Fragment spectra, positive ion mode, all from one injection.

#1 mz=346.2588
55.0551 18 C4H7+
67.0551 51 C5H7+
69.0707 17 C5H9+
79.0548 24 C6H7+
81.0705 33 C6H9+
83.0860 13 C6H11+
91.0547 20 C7H7+
93.0703 23 C7H9+
95.0496 7 C6H7O+
95.0861 21 C7H11+
97.1016 14 C7H13+
105.0703 24 C8H9+
107.0858 30 C8H11+
109.0654 6 C7H9O+
109.1015 52 C8H13+
117.0698 6 C9H9+
119.0856 16 C9H11+
121.0646 6 C8H9O+
121.1013 14 C9H13+
125.0960 10 C8H13O+
131.0855 9 C10H11+
133.1013 9 C10H13+
135.0804 6 C9H11O+
137.0960 8 C9H13O+
145.1010 11 C11H13+
147.1167 6 C11H15+ (C7H21NO5 lost)
149.0964 6 C10H13O+ (C8H23NO4 lost)
155.1062 13 C9H15O2+ (C9H21NO3 lost)
159.1171 6 C12H15+ (C6H21NO5 lost)
161.0600 8 C10H9O2+ (C8H27NO3 lost)
165.0912 8 C10H13O2+ (C8H23NO3 lost)
171.1166 5 C13H15+ (C5H21NO5 lost)
173.1174 100 C9H17O3+ (C9H19NO2 lost)
189.1118 12 C9H17O4+ (C9H19NO lost)
275.2010 25 C18H27O2+ (H9NO3 lost)
329.1739 8
-> Likely formula C18H32O5 ([M+NH4]+, ion C18H36NO5+). Likely class: Fatty Acyls. Confidence 0.84. Energy setting: 27.5.

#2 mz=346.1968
55.0550 6 C4H7+
70.0053 4
72.0815 61 C4H10N+
82.0657 6 C5H8N+
86.0969 15 C5H12N+
88.0398 10 C3H6NO2+
98.0241 4 C4H4NO2+
127.0866 18 C6H11N2O+
128.0705 5 C6H10NO2+
132.1018 7 C6H14NO2+
142.0861 25 C7H12NO2+
169.0970 7 C8H13N2O2+ (C7H15NO4 lost)
187.1076 100 C8H15N2O3+ (C7H13NO3 lost)
215.1024 21 C9H15N2O4+ (C6H13NO2 lost)
-> [M+H]+ of C15H27N3O6; a weak lead is Asp-Val-Leu, CC(C)CC(NC(=O)C(NC(=O)C(N)CC(=O)O)C(C)C)C(=O)O or something close to it. Likely class: Polypeptides. Confidence 0.50. Energy setting: 27.5.
Possible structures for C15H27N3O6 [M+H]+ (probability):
- Asp-Val-Leu, CC(C)CC(NC(=O)C(NC(=O)C(N)CC(=O)O)C(C)C)C(=O)O (17%)
- Asp-Val-Ile, CCC(C)C(NC(=O)C(NC(=O)C(N)CC(=O)O)C(C)C)C(=O)O (8%)
- none of these (75%)

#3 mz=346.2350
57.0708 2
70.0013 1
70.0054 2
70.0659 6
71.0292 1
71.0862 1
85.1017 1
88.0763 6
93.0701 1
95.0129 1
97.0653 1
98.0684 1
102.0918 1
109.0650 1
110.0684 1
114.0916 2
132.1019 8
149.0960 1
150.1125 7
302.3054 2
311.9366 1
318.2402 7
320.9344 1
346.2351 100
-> Precursor loses CO to 318.2402. Low-mass fragments fit 150.1125 C6H16NO3+, 149.0960 C10H13O+, 132.1019 C6H14NO2+, 114.0916 C6H12NO+, 109.0650 C7H9O+, 102.0918 C5H12NO+, 97.0653 C6H9O+, 95.0129 C5H3O2+, 93.0701 C7H9+, 88.0763 C4H10NO+, 85.1017 C6H13+. No confident formula. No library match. Energy setting: 27.5.

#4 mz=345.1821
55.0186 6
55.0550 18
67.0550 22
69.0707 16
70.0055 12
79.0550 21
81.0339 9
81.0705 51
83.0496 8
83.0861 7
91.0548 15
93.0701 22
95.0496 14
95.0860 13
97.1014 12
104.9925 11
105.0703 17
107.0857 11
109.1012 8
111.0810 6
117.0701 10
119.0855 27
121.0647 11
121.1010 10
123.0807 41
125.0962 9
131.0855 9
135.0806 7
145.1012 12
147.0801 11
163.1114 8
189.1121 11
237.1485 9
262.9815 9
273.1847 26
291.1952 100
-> Low-mass fragments fit 163.1114 C11H15O+, 147.0801 C10H11O+, 145.1012 C11H13+, 135.0806 C9H11O+, 131.0855 C10H11+, 125.0962 C8H13O+, 123.0807 C8H11O+, 121.1010 C9H13+, 121.0647 C8H9O+, 119.0855 C9H11+, 117.0701 C9H9+, 111.0810 C7H11O+, 109.1012 C8H13+, 107.0857 C8H11+, 105.0703 C8H9+, 97.1014 C7H13+, 95.0860 C7H11+, 95.0496 C6H7O+, 93.0701 C7H9+, 91.0548 C7H7+, 83.0861 C6H11+, 83.0496 C5H7O+, 81.0339 C5H5O+. Possible markers: 91.0548 (benzyl or tropylium). No confident formula. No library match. Energy setting: 27.5.

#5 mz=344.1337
85.0290 16 C4H5O2+
91.0547 6 C7H7+
97.0289 4 C5H5O2+
119.0493 19 C8H7O+
147.0440 100 C9H7O2+ (C6H15NO6 lost)
165.0546 49 C9H9O3+ (C6H13NO5 lost)
-> [M+NH4]+ of C15H18O8; a weak lead is Coumaroyl Hexoside, O=C(C=Cc1ccc(O)cc1)OC1OC(CO)C(O)C(O)C1O or something close to it. Likely class: Cinnamic acids and derivatives. Confidence 0.55. Energy setting: 27.5.
Possible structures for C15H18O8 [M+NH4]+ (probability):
- Coumaroyl Hexoside, O=C(C=Cc1ccc(O)cc1)OC1OC(CO)C(O)C(O)C1O (55%)
- O=C(C=Cc1ccccc1O)OC1OC(CO)C(O)C(O)C1O (5%)
- O=C(C=Cc1ccc(O)cc1)OCC1OC(O)C(O)C(O)C1O (4%)
- O=C(O)C=Cc1ccc(OC2OC(CO)C(O)C(O)C2O)cc1 (4%)
- none of these (32%)

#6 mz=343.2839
55.0549 45 C4H7+
56.0617 14
56.9655 28
57.0343 18 C3H5O+
67.0550 39 C5H7+
69.0343 16 C4H5O+
69.0706 62 C5H9+
78.8921 13
79.0548 26 C6H7+
81.0705 75 C6H9+
83.0863 23 C6H11+
91.0547 33 C7H7+
93.0702 100 C7H9+
95.0496 46 C6H7O+
95.0860 70 C7H11+
97.0652 28 C6H9O+
98.9757 30
105.0704 44 C8H9+
107.0861 42 C8H11+
109.0651 16 C7H9O+
109.1015 38 C8H13+
111.0808 86 C7H11O+
116.9860 23
119.0859 21 C9H11+
121.0650 16 C8H9O+
121.1013 36 C9H13+
123.1172 34 C9H15+
133.1007 18 C10H13+
134.9960 23
149.1324 24 C11H17+ (C9H22O4 lost)
209.1903 20 C14H25O+ (C6H14O3 lost)
224.9362 20
248.9365 19
-> Likely formula C20H38O4 ([M+H]+, ion C20H39O4+). Confidence 0.73. Energy setting: 27.5.

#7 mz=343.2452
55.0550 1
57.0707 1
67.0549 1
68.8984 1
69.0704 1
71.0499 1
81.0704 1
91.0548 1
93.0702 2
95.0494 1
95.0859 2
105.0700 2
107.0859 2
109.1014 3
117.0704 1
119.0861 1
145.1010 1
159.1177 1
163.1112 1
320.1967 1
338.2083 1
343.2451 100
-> Low-mass fragments fit 145.1010 C11H13+, 119.0861 C9H11+, 117.0704 C9H9+, 109.1014 C8H13+, 107.0859 C8H11+, 105.0700 C8H9+, 95.0859 C7H11+, 95.0494 C6H7O+, 93.0702 C7H9+, 91.0548 C7H7+, 81.0704 C6H9+, 69.0704 C5H9+. Possible markers: 91.0548 (benzyl or tropylium). Ranked ion formulas (unconfirmed): C17H36NaO5+ (score 0.11, explains 70%). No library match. Energy setting: 27.5.

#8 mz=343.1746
57.0341 4 C3H5O+
61.0291 4 C2H5O2+
69.0342 14 C4H5O+
79.0547 5 C6H7+
81.0340 7 C5H5O+
81.0705 9 C6H9+
83.0498 5 C5H7O+
85.0290 35 C4H5O2+
91.0546 7 C7H7+
93.0702 11 C7H9+
95.0496 19 C6H7O+
97.0287 15 C5H5O2+
105.0702 10 C8H9+
107.0858 12 C8H11+
109.0285 4 C6H5O2+
112.1122 5
117.0335 4 C8H5O+
119.0855 5 C9H11+
121.0647 4 C8H9O+
121.1012 14 C9H13+
125.0599 11 C7H9O2+
127.0391 9 C6H7O3+
135.1166 7 C10H15+
145.0282 9 C9H5O2+ (C8H22O5 lost)
145.0491 8 C6H9O4+ (C11H18O3 lost)
145.1009 18 C11H13+ (C6H14O7 lost)
163.1116 100 C11H15O+ (C6H12O6 lost)
177.0543 12 C10H9O3+ (C7H18O4 lost)
181.1220 20 C11H17O2+ (C6H10O5 lost)
190.0503 5
-> Likely formula C17H26O7 ([M+H]+, ion C17H27O7+). Confidence 0.75. Energy setting: 27.5.
Possible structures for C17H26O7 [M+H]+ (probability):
- Jasmolone glucoside, CCC=CCC1=C(C)C(OC2OC(CO)C(O)C(O)C2O)CC1=O (13%)
- none of these (87%)

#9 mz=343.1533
55.0550 16 C4H7+
83.0861 10 C6H11+
100.1124 100
103.0545 8 C8H7+
105.0703 5 C8H9+
131.0491 12 C9H7O+
137.0596 53 C8H9O2+
146.0359 10 C9H6O2+•
151.0754 7 C9H11O2+ (C11H12O3 lost)
161.0596 60 C10H9O2+ (C10H14O3 lost)
163.0753 20 C10H11O2+ (C10H12O3 lost)
175.0753 40 C11H11O2+ (C9H12O3 lost)
193.0857 5 C11H13O3+ (C9H10O2 lost)
201.0907 6 C13H13O2+ (C7H10O3 lost)
205.1011 5 C16H13+ (C4H10O5 lost)
207.0805 6 C15H11O+ (C5H12O4 lost)
209.1647 17
219.1011 17 C13H15O3+ (C7H8O2 lost)
222.0673 7
233.0958 10 C17H13O+ (C3H10O4 lost)
235.0747 7
237.0908 11 C16H13O2+ (C4H10O3 lost)
250.0620 6
261.0913 7 C18H13O2+ (C2H10O3 lost)
265.0860 21 C17H13O3+ (C3H10O2 lost)
265.1220 7 C18H17O2+ (C2H6O3 lost)
267.1011 9 C17H15O3+ (C3H8O2 lost)
269.0797 6
284.1037 8
293.1168 19 C19H17O3+ (CH6O2 lost)
297.1122 31 C18H17O4+ (C2H6O lost)
299.1273 25 C18H19O4+ (C2H4O lost)
311.1274 29 C19H19O4+ (CH4O lost)
325.1425 16 C20H21O4+ (H2O lost)
328.1257 5
343.1529 40 precursor
-> The ion is C20H23O5+. Confidence 1.00. Energy setting: 27.5.

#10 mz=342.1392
55.0549 9 C4H7+
61.0289 12 C2H5O2+
69.0341 15 C4H5O+
72.0814 100 C4H10N+
85.0287 41 C4H5O2+
97.0287 7 C5H5O2+
118.0863 91 C5H12NO2+
127.0386 17 C6H7O3+
145.0495 20 C6H9O4+ (C6H15NO6 lost)
156.8985 7
302.0452 7
-> Likely formula C12H23NO10 ([M+H]+, ion C12H24NO10+). Likely class: Carboxylic acids and derivatives. Confidence 0.85. Energy setting: 27.5.

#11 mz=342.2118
55.0551 8 C4H7+
57.0707 15 C4H9+
83.0861 5 C6H11+
85.0290 16 C4H5O2+
89.0602 35 C4H9O2+
97.0287 5 C5H5O2+
101.0965 16 C6H13O+
107.0706 42 C4H11O3+
163.1328 100 C8H19O3+ (C6H13NO5 lost)
-> [M+NH4]+ of C14H28O8; probably CCCCOCCOCCOC1OC(CO)C(O)C(O)C1O or a near isomer. Likely class: Organooxygen compounds. Confidence 0.74. Energy setting: 27.5.
Possible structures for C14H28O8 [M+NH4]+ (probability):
- CCCCOCCOCCOC1OC(CO)C(O)C(O)C1O (74%)
- none of these (26%)

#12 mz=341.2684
55.0550 35 C4H7+
57.0706 13 C4H9+
67.0549 40 C5H7+
69.0341 16 C4H5O+
69.0706 89 C5H9+
79.0547 27 C6H7+
81.0705 100 C6H9+
83.0861 28 C6H11+
85.0654 16 C5H9O+
91.0546 27 C7H7+
93.0703 79 C7H9+
95.0495 23 C6H7O+
95.0860 81 C7H11+
97.0653 18 C6H9O+
105.0703 37 C8H9+
107.0858 52 C8H11+
109.0652 19 C7H9O+
109.1015 54 C8H13+
111.0810 20 C7H11O+
119.0858 49 C9H11+
121.1013 64 C9H13+
123.1170 29 C9H15+
131.0855 14 C10H11+
133.1014 21 C10H13+
135.1169 32 C10H15+
137.1323 12 C10H17+
139.1117 17 C9H15O+
145.1015 13 C11H13+ (C9H24O4 lost)
149.1326 13 C11H17+ (C9H20O4 lost)
153.1273 16 C10H17O+ (C10H20O3 lost)
159.1169 14 C12H15+ (C8H22O4 lost)
163.1114 15 C11H15O+ (C9H22O3 lost)
244.1531 20
285.0777 21
305.2476 24 C20H33O2+ (2 H2O lost)
323.2578 13 C20H35O3+ (H2O lost)
-> Likely formula C20H36O4 ([M+H]+, ion C20H37O4+). Confidence 0.77. Energy setting: 27.5.

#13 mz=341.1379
91.0544 5 C7H7+ benzyl/tropylium
122.0362 10
129.0698 9 C10H9+
137.0596 100 C8H9O2+
157.0652 8 C11H9O+ (C9H12O4 lost)
167.0706 11 C9H11O3+ (C11H10O2 lost)
174.0677 11 C11H10O2+•
175.0750 8 C11H11O2+ (C9H10O3 lost)
187.0753 33 C12H11O2+ (C8H10O3 lost)
189.0909 19 C12H13O2+ (C8H8O3 lost)
191.0846 7 C15H11+ (C5H10O5 lost)
202.0773 7
203.0850 22 C16H11+ (C4H10O5 lost)
211.0743 6
217.0854 21 C13H13O3+ (C7H8O2 lost)
219.0801 21 C16H11O+ (C4H10O4 lost)
220.0876 8
231.0800 22 C17H11O+ (C3H10O4 lost)
247.0748 15 C17H11O2+ (C3H10O3 lost)
248.0828 25 C17H12O2+•
251.1057 6
261.0916 7 C18H13O2+ (C2H8O3 lost)
263.1064 21 C18H15O2+ (C2H6O3 lost)
265.0864 7 C17H13O3+ (C3H8O2 lost)
270.0892 6
271.0963 9 C16H15O4+ (C4H6O lost)
276.0778 10
277.0846 5
279.1015 24 C18H15O3+ (C2H6O2 lost)
291.1012 46 C19H15O3+ (CH6O2 lost)
296.1043 9
308.1046 6
309.1114 11 C19H17O4+ (CH4O lost)
311.1267 18 C19H19O4+ (CH2O lost)
323.1276 36 C20H19O4+ (H2O lost)
341.1366 43 precursor
-> [M+H-H2O]+ of C20H22O6, probably pinoresinol, COc1cc(C2OCC3C(c4ccc(O)c(OC)c4)OCC23)ccc1O. Confidence 0.70. Energy setting: 27.5.
Possible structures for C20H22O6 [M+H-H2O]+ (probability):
- pinoresinol, COc1cc(C2OCC3C(c4ccc(O)c(OC)c4)OCC23)ccc1O (70%)
- COc1cc(C2c3cc(O)c(OC)cc3CC3C(O)OCC23)ccc1O (8%)
- COc1cc(C2c3cc(O)c(OC)cc3C(O)C3COCC23)ccc1O (7%)
- none of these (15%)

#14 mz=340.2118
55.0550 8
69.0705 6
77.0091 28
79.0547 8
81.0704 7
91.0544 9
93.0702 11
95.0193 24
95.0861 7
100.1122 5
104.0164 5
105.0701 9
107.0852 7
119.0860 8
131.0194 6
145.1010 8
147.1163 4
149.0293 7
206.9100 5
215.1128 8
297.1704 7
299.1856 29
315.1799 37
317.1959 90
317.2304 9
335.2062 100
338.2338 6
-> Low-mass fragments fit 145.1010 C11H13+, 119.0860 C9H11+, 107.0852 C8H11+, 105.0701 C8H9+, 93.0702 C7H9+, 91.0544 C7H7+, 81.0704 C6H9+, 79.0547 C6H7+. No confident formula. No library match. Energy setting: 27.5.

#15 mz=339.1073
91.0547 16 C7H7+
119.0493 31 C8H7O+
147.0439 100 C9H7O2+ (C7H12O6 lost)
175.0388 10 C10H7O3+ (C6H12O5 lost)
177.0541 7 C10H9O3+ (C6H10O5 lost)
207.0650 22 C11H11O4+ (C5H8O4 lost)
-> [M+H]+ of C16H18O8; a weak lead is 4-P-Coumaroylquinic acid, O=C(C=Cc1ccc(O)cc1)OC1C(O)CC(O)(C(=O)O)CC1O or something close to it. Confidence 0.55. Energy setting: 27.5.
Possible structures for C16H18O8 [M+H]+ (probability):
- O=C(C=Cc1ccc(O)cc1)OC1CC(O)(C(=O)O)CC(O)C1O (30%)
- 4-P-Coumaroylquinic acid, O=C(C=Cc1ccc(O)cc1)OC1C(O)CC(O)(C(=O)O)CC1O (12%)
- none of these (58%)

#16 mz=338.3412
55.0550 69 C4H7+
57.0707 61 C4H9+
67.0550 31 C5H7+
69.0706 100 C5H9+
71.0863 33 C5H11+
72.0451 7 C3H6NO+
72.0814 7 C4H10N+
79.0548 15 C6H7+
81.0705 39 C6H9+
83.0861 68 C6H11+
85.1019 11 C6H13+
86.0606 9 C4H8NO+
93.0704 24 C7H9+
95.0860 39 C7H11+
97.0652 21 C6H9O+
97.1016 62 C7H13+
100.0762 17 C5H10NO+
107.0859 17 C8H11+
109.1015 20 C8H13+
111.0807 17 C7H11O+
111.1171 23 C8H15+
114.0916 14 C6H12NO+
121.1012 20 C9H13+
123.1170 7 C9H15+
125.0962 8 C8H13O+
125.1324 9 C9H17+
128.1069 9 C7H14NO+
135.1168 19 C10H15+
139.1118 6 C9H15O+ (C13H29N lost)
149.1327 15 C11H17+ (C11H27NO lost)
163.1480 7 C12H19+ (C10H25NO lost)
177.1638 6 C13H21+ (C9H23NO lost)
226.2163 6 C14H28NO+ (C8H16 lost)
303.3046 25 C22H39+ (H2O + NH3 lost)
321.3153 35 C22H41O+ (NH3 lost)
338.3414 86 precursor
-> Tentatively the lipid FA 22:1 amide (C22H43NO, [M+H]+). Confidence 0.50. Energy setting: 27.5.
